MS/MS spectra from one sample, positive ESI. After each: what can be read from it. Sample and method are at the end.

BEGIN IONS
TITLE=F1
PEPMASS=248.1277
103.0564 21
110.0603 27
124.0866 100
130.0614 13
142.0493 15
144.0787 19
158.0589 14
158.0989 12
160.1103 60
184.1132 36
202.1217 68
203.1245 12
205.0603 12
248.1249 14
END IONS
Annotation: Neutral losses: CH2O2 to 202.1217. Fragments with one fitting formula: 142.0493 C6H8NO3+. Observed at 7.8 min.

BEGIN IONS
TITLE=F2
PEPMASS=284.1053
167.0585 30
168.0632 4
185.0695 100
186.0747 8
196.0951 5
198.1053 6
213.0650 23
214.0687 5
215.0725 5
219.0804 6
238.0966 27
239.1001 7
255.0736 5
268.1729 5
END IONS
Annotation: Candidate ion formulas, none certain: C12H18N3O3S+ 0.10. Observed at 8.2 min.

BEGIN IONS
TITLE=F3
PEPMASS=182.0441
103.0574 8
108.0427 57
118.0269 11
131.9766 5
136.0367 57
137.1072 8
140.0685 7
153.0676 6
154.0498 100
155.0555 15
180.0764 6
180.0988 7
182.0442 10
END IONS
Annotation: Neutral losses: CO to 154.0498, CH2O2 + H2O to 118.0269, C2H2O3 to 108.0427. Tentative composition C8H8NO4+. The call may need more than this one scan. Observed at 6.9 min.

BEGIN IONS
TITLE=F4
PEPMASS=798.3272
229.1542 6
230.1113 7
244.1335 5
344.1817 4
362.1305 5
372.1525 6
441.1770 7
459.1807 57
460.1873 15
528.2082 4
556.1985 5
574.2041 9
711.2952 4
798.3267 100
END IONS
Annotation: C35H49N7NaO13+; most likely C35H49N7O13 as [M+Na]+. No structure assigned. Another ion of the same compound would help confirm this. Observed at 7.0 min.

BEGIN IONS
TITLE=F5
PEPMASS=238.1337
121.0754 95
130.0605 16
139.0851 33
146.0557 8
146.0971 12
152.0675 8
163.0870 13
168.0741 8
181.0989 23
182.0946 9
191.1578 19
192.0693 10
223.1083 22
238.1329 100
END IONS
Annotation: Fragment formulas: 182.0946 C13H12N+, 121.0754 C7H9N2+. C15H16N3+; most likely C15H15N3 as [M+H]+. No structure assigned. Observed at 6.8 min.

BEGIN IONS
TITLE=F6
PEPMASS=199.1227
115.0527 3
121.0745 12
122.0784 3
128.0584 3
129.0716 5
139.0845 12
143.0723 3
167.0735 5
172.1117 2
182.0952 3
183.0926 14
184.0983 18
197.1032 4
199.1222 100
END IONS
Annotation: Neutral losses: NH3 to 182.0952, HCN to 172.1117, C6H6 to 121.0745. Tentative composition C13H15N2+. A better scan would help confirm this. Observed at 7.1 min.

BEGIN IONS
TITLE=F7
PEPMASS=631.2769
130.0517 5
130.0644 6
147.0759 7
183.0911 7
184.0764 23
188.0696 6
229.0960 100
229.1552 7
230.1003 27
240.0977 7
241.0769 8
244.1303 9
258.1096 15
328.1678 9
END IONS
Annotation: Fragments with one fitting formula: 147.0759 C5H11N2O3+, 130.0644 C9H8N+. Observed at 7.8 min.

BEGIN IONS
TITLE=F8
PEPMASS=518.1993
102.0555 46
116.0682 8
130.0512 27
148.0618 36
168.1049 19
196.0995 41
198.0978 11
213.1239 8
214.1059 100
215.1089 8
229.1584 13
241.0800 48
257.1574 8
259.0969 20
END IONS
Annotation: Tentative composition C21H32N3O12+. Observed at 7.4 min.
Ranked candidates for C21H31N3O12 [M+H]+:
  5% CCC(C)C(NC(=O)C(=O)CCC(=O)O)C(=O)NC(CCC(=O)O)C(=O)NC(CCC(=O)O)C(=O)O (in silico)
  5% CC(C)CC(NC(=O)C(=O)CCC(=O)O)C(=O)NC(CCC(=O)O)C(=O)NC(CCC(=O)O)C(=O)O (in silico)
  90% none of these

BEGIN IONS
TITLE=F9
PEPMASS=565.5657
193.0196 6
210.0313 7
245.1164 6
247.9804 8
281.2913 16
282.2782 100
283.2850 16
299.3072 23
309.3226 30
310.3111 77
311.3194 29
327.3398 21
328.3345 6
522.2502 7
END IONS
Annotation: Tentative composition C36H73N2O2+. Observed at 8.8 min.

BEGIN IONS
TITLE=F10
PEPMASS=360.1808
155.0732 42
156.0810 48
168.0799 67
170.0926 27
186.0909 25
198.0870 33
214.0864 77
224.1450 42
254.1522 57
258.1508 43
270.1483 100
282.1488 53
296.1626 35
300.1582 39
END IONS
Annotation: Neutral losses: C2H4O2 to 300.1582. Assigned ions: 270.1483 C17H20NO2+, 168.0799 C12H10N+. C20H26NO5+; most likely C20H25NO5 as [M+H]+. No structure assigned. Observed at 7.3 min.

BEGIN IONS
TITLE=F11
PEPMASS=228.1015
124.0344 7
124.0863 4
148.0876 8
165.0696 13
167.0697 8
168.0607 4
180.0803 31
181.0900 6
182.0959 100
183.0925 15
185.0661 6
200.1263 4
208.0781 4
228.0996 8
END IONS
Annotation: Neutral losses: CH2O2 to 182.0959. C14H14NO2+; most likely C14H13NO2 as [M+H]+. No structure assigned. A better scan would help confirm this. Observed at 6.9 min.

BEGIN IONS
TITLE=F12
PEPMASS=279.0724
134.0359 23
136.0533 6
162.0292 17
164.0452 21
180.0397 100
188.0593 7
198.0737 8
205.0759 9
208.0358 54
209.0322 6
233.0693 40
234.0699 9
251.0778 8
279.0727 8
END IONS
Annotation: C11H11N4O5+; most likely C11H10N4O5 as [M+H]+. No structure assigned. Observed at 7.7 min.
Ranked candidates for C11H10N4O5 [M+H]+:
  15% CC(NC(=O)c1ccc2[nH]c(=O)c(=O)[nH]c2n1)C(=O)O (in silico)
  85% none of these

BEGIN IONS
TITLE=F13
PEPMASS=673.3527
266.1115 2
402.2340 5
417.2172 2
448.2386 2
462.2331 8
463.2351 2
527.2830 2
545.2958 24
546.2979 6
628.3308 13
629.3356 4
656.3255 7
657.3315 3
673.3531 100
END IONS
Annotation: Neutral losses: NH3 to 656.3255, CH3NO to 628.3308. Assigned ions: 628.3308 C30H47N5NaO8+, 545.2958 C28H41N4O7+. C31H50N6NaO9+; most likely C31H50N6O9 as [M+Na]+. No structure assigned. Observed at 6.9 min.

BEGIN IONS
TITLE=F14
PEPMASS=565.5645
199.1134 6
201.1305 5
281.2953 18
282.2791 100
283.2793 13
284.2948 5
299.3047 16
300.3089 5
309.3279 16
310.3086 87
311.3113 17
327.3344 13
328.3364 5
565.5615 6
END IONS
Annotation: [M+H]+ of C36H72N2O2; a weak lead is N-[2-(hexadecanoylamino)ethyl]octadecanamide, CCCCCCCCCCCCCCCCCC(=O)NCCNC(=O)CCCCCCCCCCCCCCC or something close to it. A better scan would help confirm this. Observed at 9.0 min.
Ranked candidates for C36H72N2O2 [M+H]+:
  67% N-[2-(hexadecanoylamino)ethyl]octadecanamide, CCCCCCCCCCCCCCCCCC(=O)NCCNC(=O)CCCCCCCCCCCCCCC
  33% none of these

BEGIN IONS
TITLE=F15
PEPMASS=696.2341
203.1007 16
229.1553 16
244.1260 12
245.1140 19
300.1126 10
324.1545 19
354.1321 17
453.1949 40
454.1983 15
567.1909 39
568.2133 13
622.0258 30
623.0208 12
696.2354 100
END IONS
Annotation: Neutral losses: C5H7NO3 to 567.1909. Observed at 8.0 min.

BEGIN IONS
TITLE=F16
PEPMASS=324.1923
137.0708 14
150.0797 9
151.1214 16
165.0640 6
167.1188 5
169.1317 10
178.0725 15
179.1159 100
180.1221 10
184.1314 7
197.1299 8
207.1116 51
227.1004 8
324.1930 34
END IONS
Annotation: Tentative composition C16H26N3O4+. A better scan would help confirm this. Observed at 6.9 min.

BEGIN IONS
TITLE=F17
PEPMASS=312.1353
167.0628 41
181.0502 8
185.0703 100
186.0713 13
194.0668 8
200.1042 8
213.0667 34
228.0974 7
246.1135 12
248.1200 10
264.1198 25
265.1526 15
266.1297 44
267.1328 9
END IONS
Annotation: Neutral losses: CH2O2 to 266.1297. Composition C17H18N3O3+; not identified further. A better scan would help confirm this. Observed at 8.7 min.

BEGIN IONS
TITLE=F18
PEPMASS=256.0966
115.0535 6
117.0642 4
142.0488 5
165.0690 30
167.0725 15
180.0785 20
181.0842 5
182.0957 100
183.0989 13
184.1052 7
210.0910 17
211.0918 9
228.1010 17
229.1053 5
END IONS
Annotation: Neutral losses: CO to 228.1010, CH2O2 to 210.0910, C2H2O3 to 182.0957. Fragment formulas: 228.1010 C14H14NO2+, 210.0910 C14H12NO+, 182.0957 C13H12N+, 165.0690 C13H9+. [M+H]+ of C15H13NO3; best candidate, uncertain: O=Cc1ccc2n1C(Cc1ccccc1)C(=O)OC2. Observed at 6.9 min.
Ranked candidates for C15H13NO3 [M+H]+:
  62% O=Cc1ccc2n1C(Cc1ccccc1)C(=O)OC2
  4% O=C(O)Cc1cc2c([nH]1)C(=O)c1ccccc1CC2
  34% none of these

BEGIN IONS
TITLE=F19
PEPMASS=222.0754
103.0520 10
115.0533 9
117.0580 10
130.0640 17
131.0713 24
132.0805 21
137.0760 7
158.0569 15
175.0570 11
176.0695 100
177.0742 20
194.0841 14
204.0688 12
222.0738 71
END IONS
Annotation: Neutral losses: CH2O2 to 176.0695. C11H12NO4+; most likely C11H11NO4 as [M+H]+. No structure assigned. A better scan would help confirm this. Observed at 7.6 min.

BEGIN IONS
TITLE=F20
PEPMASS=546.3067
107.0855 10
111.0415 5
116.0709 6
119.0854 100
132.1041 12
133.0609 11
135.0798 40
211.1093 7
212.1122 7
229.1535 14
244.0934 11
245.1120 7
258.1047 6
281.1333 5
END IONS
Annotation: Fragments with one fitting formula: 135.0798 C9H11O+, 119.0854 C9H11+, 107.0855 C8H11+. Observed at 7.6 min.

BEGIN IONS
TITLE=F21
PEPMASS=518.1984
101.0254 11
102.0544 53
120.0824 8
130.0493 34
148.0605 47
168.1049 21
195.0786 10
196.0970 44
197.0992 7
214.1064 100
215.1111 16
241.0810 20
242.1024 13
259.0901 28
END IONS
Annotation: Main product ions: 214.1064 C10H16NO4+, 148.0605 C5H10NO4+, 102.0544 C4H8NO2+. Tentative composition C21H32N3O12+. Observed at 7.5 min.
Ranked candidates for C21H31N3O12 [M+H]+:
  5% CCC(C)C(NC(=O)C(=O)CCC(=O)O)C(=O)NC(CCC(=O)O)C(=O)NC(CCC(=O)O)C(=O)O (in silico)
  5% CC(C)CC(NC(=O)C(=O)CCC(=O)O)C(=O)NC(CCC(=O)O)C(=O)NC(CCC(=O)O)C(=O)O (in silico)
  90% none of these

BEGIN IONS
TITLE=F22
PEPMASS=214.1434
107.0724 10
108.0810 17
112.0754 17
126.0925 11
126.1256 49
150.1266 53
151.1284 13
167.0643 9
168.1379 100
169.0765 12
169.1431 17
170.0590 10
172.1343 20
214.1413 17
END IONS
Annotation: Neutral losses: CH2O2 to 168.1379, CH2O2 + H2O to 150.1266. Tentative composition C11H20NO3+. The call may need more than this one scan. Observed at 7.2 min.
Ranked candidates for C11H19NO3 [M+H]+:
  38% 4-methyl-2-[[(Z)-4-oxopent-2-en-2-yl]amino]pentanoic acid, CC(=O)C=C(C)NC(CC(C)C)C(=O)O
  4% 2-acetamido-3-propylhex-2-enoic acid, CCCC(CCC)=C(NC(C)=O)C(=O)O
  3% N-methyl-N-[(3R)-5-methyl-2-oxohexan-3-yl]-2-oxopropanamide, CC(=O)C(=O)N(C)C(CC(C)C)C(C)=O
  55% none of these

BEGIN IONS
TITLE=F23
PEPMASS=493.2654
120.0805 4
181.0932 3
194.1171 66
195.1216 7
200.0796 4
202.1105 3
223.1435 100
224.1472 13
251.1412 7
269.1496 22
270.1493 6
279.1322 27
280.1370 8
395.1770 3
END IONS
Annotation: C24H37N4O7+; most likely C24H36N4O7 as [M+H]+. No structure assigned. Observed at 7.2 min.

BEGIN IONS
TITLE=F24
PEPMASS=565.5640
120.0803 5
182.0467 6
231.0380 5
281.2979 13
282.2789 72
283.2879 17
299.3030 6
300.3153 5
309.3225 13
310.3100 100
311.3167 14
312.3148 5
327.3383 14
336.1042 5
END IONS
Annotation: [M+H]+ of C36H72N2O2; a weak lead is N-[2-(hexadecanoylamino)ethyl]octadecanamide, CCCCCCCCCCCCCCCCCC(=O)NCCNC(=O)CCCCCCCCCCCCCCC or something close to it. A better scan would help confirm this. Observed at 8.9 min.
Ranked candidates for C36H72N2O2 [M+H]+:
  67% N-[2-(hexadecanoylamino)ethyl]octadecanamide, CCCCCCCCCCCCCCCCCC(=O)NCCNC(=O)CCCCCCCCCCCCCCC
  33% none of these

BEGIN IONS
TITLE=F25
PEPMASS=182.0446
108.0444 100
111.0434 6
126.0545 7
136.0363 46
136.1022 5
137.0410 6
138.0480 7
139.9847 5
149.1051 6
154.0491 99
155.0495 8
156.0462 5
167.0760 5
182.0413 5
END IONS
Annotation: Neutral losses: CO to 154.0491, C2H2O3 to 108.0444. Tentative composition C8H8NO4+. The call may need more than this one scan. Observed at 6.9 min.

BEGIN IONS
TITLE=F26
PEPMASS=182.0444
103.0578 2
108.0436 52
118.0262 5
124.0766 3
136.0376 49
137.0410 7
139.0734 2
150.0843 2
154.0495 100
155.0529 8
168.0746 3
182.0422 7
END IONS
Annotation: Neutral losses: CO to 154.0495, CH2O2 to 136.0376, C2H2O3 to 108.0436. Tentative composition C8H8NO4+. The call may need more than this one scan. Observed at 7.2 min.

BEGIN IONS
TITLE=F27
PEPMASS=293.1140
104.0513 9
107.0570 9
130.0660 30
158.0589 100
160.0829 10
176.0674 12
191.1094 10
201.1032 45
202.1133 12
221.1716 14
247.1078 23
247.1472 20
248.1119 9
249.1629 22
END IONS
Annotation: Neutral losses: CH2O2 to 247.1078. Observed at 8.8 min.

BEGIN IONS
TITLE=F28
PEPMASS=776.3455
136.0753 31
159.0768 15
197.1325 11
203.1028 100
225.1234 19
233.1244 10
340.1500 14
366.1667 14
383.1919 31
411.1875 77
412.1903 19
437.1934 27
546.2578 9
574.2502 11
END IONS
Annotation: C35H50N7O13+; most likely C35H49N7O13 as [M+H]+. No structure assigned. Likely class: Polypeptides. Observed at 7.6 min.

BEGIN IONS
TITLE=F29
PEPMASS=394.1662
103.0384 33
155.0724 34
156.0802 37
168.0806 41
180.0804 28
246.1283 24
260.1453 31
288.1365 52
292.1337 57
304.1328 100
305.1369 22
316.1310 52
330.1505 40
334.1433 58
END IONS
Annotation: Neutral losses: C2H4O2 to 334.1433, CH2O2 + H2O to 330.1505. Peaks explained: 334.1433 C21H20NO3+, 316.1310 C21H18NO2+, 304.1328 C20H18NO2+, 288.1365 C20H18NO+. Tentative composition C23H24NO5+. Observed at 7.9 min.

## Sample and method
Species: Cutibacterium acnes
Acquired on: maXis
Study design: Cutibacterium acnes and Staphylococcus aureus skin bacteria were grown alone and together in BHI medium under anaerobic conditions for several days. Culture supernatants were profiled by LC-MS/MS to find metabolites changed by coculture, alongside medium and analysis blanks.
Sample: time: day 8; medium: BHI broth, anaerobic; extract: methanol-water (4:1); material: culture supernatant; strain: KPA171202; treatment: monoculture
Title: C.acnes and S.aureus BHI coculture
